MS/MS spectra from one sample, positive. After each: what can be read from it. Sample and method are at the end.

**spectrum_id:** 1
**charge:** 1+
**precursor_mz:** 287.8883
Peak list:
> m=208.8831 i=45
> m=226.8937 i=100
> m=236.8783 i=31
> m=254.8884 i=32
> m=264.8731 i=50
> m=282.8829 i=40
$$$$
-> Reads as inorganic or metal-containing ion. RT = 12.4 min

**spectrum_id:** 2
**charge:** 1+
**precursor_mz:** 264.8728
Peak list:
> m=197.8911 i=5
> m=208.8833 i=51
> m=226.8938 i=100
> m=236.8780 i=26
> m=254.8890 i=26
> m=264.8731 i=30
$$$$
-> Reads as inorganic or metal-containing ion. RT = 12.4 min

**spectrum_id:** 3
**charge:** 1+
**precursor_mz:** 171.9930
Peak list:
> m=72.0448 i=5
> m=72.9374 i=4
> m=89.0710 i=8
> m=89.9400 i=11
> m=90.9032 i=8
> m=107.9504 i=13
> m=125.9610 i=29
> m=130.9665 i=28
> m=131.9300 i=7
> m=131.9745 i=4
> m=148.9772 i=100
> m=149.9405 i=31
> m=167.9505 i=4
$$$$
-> Reads as inorganic or metal-containing ion. RT = 12.4 min

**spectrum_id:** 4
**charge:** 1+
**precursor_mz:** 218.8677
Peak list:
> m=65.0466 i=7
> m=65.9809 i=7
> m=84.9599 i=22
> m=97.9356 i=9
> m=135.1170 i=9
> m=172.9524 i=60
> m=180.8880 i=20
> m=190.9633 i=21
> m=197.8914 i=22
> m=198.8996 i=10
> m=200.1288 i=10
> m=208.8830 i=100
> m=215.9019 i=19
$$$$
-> Reads as inorganic or metal-containing ion. RT = 12.4 min

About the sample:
Mass spectrometer: Q Exactive
This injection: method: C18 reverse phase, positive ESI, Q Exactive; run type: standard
Dataset: ONR Primary Bile acids
Accession: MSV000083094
